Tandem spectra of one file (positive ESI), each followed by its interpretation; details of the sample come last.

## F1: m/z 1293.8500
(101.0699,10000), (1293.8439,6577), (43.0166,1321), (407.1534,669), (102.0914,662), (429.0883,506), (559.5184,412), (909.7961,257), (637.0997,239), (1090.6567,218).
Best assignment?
Small ions: 102.0914 C5H12NO+, 101.0699 C4H9N2O+. Retention time: 662 s.

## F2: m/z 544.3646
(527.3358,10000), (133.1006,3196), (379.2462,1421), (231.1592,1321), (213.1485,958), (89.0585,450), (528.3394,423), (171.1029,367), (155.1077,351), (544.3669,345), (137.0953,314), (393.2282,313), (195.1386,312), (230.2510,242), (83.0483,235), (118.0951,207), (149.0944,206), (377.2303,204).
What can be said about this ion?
Best ion formula, uncertain: C32H50NO6+. A better scan would help confirm this. Estimated probability 0.73. Retention time: 587 s.
Fragment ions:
544.3669 = C32H50NO6+ (precursor)
527.3358 = C32H47O6+ (loss of NH3)
379.2462 = C22H35O5+
231.1592 = C12H23O4+
213.1485 = C12H21O3+
133.1006 = C10H13+

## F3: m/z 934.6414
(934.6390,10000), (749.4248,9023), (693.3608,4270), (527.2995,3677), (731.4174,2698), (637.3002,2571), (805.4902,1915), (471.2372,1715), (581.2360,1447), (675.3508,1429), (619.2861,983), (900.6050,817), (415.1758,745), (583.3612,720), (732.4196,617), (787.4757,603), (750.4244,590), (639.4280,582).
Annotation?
[M+NH4]+ of C56H84O10; best candidate, uncertain: CC(C)(C)c1cc(CCC(=O)OCC(CO)(COC(=O)CCc2cc(C(C)(C)C)c(O)c(C(C)(C)C)c2)COC(=O)CCc2cc(C(C)(C)C)c(O)c(C(C)(C)C)c2)cc(C(C)(C)C)c1O. A better scan would help confirm this. Estimated probability 0.64. Retention time: 626 s.
Fragment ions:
934.6390 = C56H88NO10+ (precursor)
805.4902 = C48H69O10+
749.4248 = C44H61O10+
693.3608 = C40H53O10+
637.3002 = C36H45O10+
583.3612 = C35H51O7+
581.2360 = C32H37O10+
527.2995 = C31H43O7+
471.2372 = C27H35O7+
Chance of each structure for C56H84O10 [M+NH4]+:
CC(C)(C)c1cc(CCC(=O)OCC(CO)(COC(=O)CCc2cc(C(C)(C)C)c(O)c(C(C)(C)C)c2)COC(=O)CCc2cc(C(C)(C)C)c(O)c(C(C)(C)C)c2)cc(C(C)(C)C)c1O: 0.64
none of these: 0.36

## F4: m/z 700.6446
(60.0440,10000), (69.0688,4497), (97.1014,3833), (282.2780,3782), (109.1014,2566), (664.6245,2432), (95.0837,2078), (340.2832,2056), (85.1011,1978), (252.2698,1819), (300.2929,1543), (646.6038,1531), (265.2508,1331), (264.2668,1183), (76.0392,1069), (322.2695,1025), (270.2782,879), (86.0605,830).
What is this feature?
A weak lead: Cer 42:0;O5, C42H85NO6, [M+H]+. Estimated probability 0.76. Retention time: 665 s.
Fragment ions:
664.6245 = C42H82NO4+ (loss of 2 H2O)
340.2832 = C20H38NO3+
282.2780 = C18H36NO+
270.2782 = C17H36NO+
265.2508 = C18H33O+
264.2668 = C18H34N+
109.1014 = C8H13+
97.1014 = C7H13+
86.0605 = C4H8NO+
85.1011 = C6H13+
76.0392 = C2H6NO2+
69.0688 = C5H9+
60.0440 = C2H6NO+

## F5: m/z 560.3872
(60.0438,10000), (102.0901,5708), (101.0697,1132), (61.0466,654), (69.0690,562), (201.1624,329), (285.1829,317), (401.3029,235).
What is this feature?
Ranked ion formulas (unconfirmed): C35H50N3O3+ 0.30. Small ions: 101.0697 C4H9N2O+, 69.0690 C5H9+, 60.0438 C2H6NO+. Retention time: 606 s.

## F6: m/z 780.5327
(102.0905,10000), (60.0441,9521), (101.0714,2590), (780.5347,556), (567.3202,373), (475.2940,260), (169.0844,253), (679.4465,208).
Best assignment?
Small ions: 101.0714 C4H9N2O+, 60.0441 C2H6NO+. Retention time: 651 s.

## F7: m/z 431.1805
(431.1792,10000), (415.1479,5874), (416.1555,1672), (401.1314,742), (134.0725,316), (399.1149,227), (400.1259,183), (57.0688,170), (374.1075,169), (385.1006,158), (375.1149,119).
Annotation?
[M+H]+ of C26H26N2O2S; best candidate, uncertain: CC(C)(C)c1ccc2oc(-c3ccc(-c4nc5cc(C(C)(C)C)ccc5o4)s3)nc2c1. Likely class: Benzoxazoles. Estimated probability 0.58. Retention time: 606 s.
Fragment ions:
431.1792 = C26H27N2O2S+ (precursor)
416.1555 = C25H24N2O2S+•
415.1479 = C25H23N2O2S+ (loss of CH4)
401.1314 = C24H21N2O2S+ (loss of C2H6)
Chance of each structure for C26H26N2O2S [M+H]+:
CC(C)(C)c1ccc2oc(-c3ccc(-c4nc5cc(C(C)(C)C)ccc5o4)s3)nc2c1: 0.58
CC1(C)CCN2CCC(C)(C)c3c2c1cc1cc(-c2nc4ccccc4s2)c(=O)oc31: 0.05
none of these: 0.37

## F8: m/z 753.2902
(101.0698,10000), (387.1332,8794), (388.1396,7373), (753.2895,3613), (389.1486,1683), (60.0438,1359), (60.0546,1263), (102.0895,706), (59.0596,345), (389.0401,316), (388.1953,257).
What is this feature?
Small ions: 101.0698 C4H9N2O+, 60.0438 C2H6NO+. Retention time: 638 s.

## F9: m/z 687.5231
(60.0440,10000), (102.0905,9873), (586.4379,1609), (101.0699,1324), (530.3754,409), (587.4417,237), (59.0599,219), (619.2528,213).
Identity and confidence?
Small ions: 101.0699 C4H9N2O+, 60.0440 C2H6NO+. Retention time: 650 s.

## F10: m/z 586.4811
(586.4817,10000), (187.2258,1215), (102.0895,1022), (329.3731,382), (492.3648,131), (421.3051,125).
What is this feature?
Best ion formula, uncertain: C35H65NNaO4+. This ion alone may not settle the call. Retention time: 624 s.

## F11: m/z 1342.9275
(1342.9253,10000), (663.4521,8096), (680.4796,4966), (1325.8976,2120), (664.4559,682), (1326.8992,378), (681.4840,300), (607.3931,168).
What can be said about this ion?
Composition C84H130NO8P2+; not identified further. This ion alone may not settle the call. Much of the strong signal is not assigned to this ion. Retention time: 668 s.

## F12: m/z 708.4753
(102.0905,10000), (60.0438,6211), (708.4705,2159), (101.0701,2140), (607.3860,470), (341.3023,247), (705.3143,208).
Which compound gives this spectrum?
Small ions: 101.0701 C4H9N2O+, 60.0438 C2H6NO+. Retention time: 652 s.

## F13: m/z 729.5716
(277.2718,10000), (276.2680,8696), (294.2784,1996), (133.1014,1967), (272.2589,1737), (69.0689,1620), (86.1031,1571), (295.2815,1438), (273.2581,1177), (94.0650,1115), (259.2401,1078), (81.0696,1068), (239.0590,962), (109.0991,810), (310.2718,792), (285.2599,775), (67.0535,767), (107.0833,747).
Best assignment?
Best ion formula, uncertain: C41H78NO9+. What was isolated is the M+1 isotope of that ion. Estimated probability 0.89. Retention time: 598 s.

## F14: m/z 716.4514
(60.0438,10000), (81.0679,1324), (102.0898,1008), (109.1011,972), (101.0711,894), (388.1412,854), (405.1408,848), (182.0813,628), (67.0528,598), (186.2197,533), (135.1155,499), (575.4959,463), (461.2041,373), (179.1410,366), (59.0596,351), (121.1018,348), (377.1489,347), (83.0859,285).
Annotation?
Small ions: 109.1011 C8H13+, 101.0711 C4H9N2O+, 60.0438 C2H6NO+. Retention time: 644 s.

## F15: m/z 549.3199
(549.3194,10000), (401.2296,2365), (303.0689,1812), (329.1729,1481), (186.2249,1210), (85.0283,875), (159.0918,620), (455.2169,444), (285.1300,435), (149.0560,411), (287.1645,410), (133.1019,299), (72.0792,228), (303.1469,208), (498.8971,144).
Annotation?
Best ion formula, uncertain: C32H46NaO6+. This ion alone may not settle the call. Estimated probability 0.71. Retention time: 583 s.
Fragment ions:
549.3194 = C32H46NaO6+ (precursor)
287.1645 = C18H23O3+
285.1300 = C12H22NaO6+
149.0560 = C7H10NaO2+
85.0283 = C4H5O2+

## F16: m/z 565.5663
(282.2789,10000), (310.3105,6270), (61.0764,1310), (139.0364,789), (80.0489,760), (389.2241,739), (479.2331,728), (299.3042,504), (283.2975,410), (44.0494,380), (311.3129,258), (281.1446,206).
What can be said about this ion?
[M+H]+ of C36H72N2O2; a weak lead is N-[2-(hexadecanoylamino)ethyl]octadecanamide, CCCCCCCCCCCCCCCCCC(=O)NCCNC(=O)CCCCCCCCCCCCCCC or something close to it. A better scan would help confirm this. Estimated probability 0.64. Retention time: 663 s.
Fragment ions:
310.3105 = C20H40NO+
299.3042 = C18H39N2O+
283.2975 = C19H39O+
282.2789 = C18H36NO+
80.0489 = C5H6N+
61.0764 = C2H9N2+
Chance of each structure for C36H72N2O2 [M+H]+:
N-[2-(hexadecanoylamino)ethyl]octadecanamide, CCCCCCCCCCCCCCCCCC(=O)NCCNC(=O)CCCCCCCCCCCCCCC: 0.64
none of these: 0.36

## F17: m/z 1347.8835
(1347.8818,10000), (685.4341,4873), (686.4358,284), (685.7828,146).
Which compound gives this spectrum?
Best ion formula, uncertain: C84H126NaO8P2+. This ion alone may not settle the call. Retention time: 667 s.

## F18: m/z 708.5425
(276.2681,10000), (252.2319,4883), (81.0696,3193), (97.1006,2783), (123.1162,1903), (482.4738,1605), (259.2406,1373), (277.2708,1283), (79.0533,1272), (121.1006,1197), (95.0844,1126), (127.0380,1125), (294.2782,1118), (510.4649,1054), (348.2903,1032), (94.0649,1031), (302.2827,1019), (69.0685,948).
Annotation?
C41H74NO8+; most likely C41H73NO8 as [M+H]+. No structure assigned. Estimated probability 0.71. Retention time: 592 s.
Fragment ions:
510.4649 = C35H60NO+
348.2903 = C22H38NO2+
302.2827 = C21H36N+
294.2782 = C19H36NO+
276.2681 = C19H34N+
259.2406 = C19H31+
252.2319 = C16H30NO+
127.0380 = C6H7O3+
123.1162 = C9H15+
121.1006 = C9H13+
97.1006 = C7H13+
95.0844 = C7H11+
94.0649 = C6H8N+
81.0696 = C6H9+
79.0533 = C6H7+

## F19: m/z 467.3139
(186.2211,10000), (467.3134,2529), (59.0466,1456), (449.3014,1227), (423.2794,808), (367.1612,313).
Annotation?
Ranked ion formulas (unconfirmed): C25H43N2O6+ 0.70. The first would be C25H42N2O6 as [M+H]+. Assuming C25H43N2O6+: assigned ions: 449.3014 C25H41N2O5+, 186.2211 C12H28N+. Losses from the precursor: H2O to 449.3014. Retention time: 637 s.

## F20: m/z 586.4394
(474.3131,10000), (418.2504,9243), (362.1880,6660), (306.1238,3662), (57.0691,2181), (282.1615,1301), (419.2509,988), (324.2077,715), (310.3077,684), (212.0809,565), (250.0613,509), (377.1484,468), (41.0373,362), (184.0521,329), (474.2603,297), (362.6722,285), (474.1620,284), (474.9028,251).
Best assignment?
C36H61NO3P+; most likely C36H60NO3P as [M+H]+. No structure assigned. Estimated probability 0.79. Retention time: 649 s.
Fragment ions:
474.3131 = C28H45NO3P+
418.2504 = C24H37NO3P+
362.1880 = C20H29NO3P+
306.1238 = C16H21NO3P+
250.0613 = C12H13NO3P+
57.0691 = C4H9+
Chance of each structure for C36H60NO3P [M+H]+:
CCCCN(CCCC)P(=O)(Oc1ccc(C(C)(C)C)cc1C(C)(C)C)Oc1ccc(C(C)(C)C)cc1C(C)(C)C (in silico): 0.11
CC(C)(C)c1cc(C(C)(C)C)c(OP(N)(=O)Oc2c(C(C)(C)C)cc(C(C)(C)C)cc2C(C)(C)C)c(C(C)(C)C)c1 (in silico): 0.03
none of these: 0.86

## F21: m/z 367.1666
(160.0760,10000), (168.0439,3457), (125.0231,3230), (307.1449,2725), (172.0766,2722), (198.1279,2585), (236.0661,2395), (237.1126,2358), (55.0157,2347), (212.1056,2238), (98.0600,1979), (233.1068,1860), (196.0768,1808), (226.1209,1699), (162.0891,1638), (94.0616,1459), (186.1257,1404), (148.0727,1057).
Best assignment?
C21H23N2O4+; most likely C21H22N2O4 as [M+H]+. No structure assigned. Estimated probability 0.79. Retention time: 657 s.
Fragment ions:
237.1126 = C13H17O4+
233.1068 = C16H13N2+
226.1209 = C15H16NO+
212.1056 = C14H14NO+
198.1279 = C14H16N+
168.0439 = C11H6NO+
160.0760 = C10H10NO+
125.0231 = C6H5O3+
98.0600 = C5H8NO+

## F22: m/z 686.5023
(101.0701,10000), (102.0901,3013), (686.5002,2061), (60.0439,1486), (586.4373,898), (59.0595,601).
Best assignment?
Small ions: 101.0701 C4H9N2O+, 60.0439 C2H6NO+, 59.0595 C2H7N2+. Retention time: 649 s.

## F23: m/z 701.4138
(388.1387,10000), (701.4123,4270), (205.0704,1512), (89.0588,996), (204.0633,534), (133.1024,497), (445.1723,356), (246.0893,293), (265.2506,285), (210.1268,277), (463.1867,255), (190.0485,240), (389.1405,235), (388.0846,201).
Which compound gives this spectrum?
Ranked ion formulas (unconfirmed): C41H54FN4O5+ 0.26. Small ions: 89.0588 C4H9O2+. Retention time: 642 s.

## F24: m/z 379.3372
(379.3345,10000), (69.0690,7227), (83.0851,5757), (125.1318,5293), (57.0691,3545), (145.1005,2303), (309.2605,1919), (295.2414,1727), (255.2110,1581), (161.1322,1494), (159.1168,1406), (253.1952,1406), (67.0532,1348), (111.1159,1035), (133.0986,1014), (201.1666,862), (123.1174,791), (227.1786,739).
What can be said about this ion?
[M+H-H2O]+ of C28H44O; best candidate, uncertain: Ergosterol, CC(C)C(C)C=CC(C)C1CCC2C3=CC=C4CC(O)CCC4(C)C3CCC21C. Estimated probability 0.69. Retention time: 618 s.
Fragment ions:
379.3345 = C28H43+ (precursor)
295.2414 = C22H31+ (loss of C6H12)
255.2110 = C19H27+
253.1952 = C19H25+
227.1786 = C17H23+
161.1322 = C12H17+
159.1168 = C12H15+
145.1005 = C11H13+
125.1318 = C9H17+
123.1174 = C9H15+
111.1159 = C8H15+
83.0851 = C6H11+
69.0690 = C5H9+
67.0532 = C5H7+
57.0691 = C4H9+
Chance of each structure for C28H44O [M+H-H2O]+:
Ergosterol, CC(C)C(C)C=CC(C)C1CCC2C3=CC=C4CC(O)CCC4(C)C3CCC21C: 0.69
none of these: 0.31

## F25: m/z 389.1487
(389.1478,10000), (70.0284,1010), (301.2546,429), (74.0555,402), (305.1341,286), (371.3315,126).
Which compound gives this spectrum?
Composition C21H22N2NaO4+; not identified further. This ion alone may not settle the call. Retention time: 637 s.

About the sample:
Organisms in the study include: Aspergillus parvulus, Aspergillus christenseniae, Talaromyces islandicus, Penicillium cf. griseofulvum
Instrument: 6545 Q-TOF LC/MS
Project: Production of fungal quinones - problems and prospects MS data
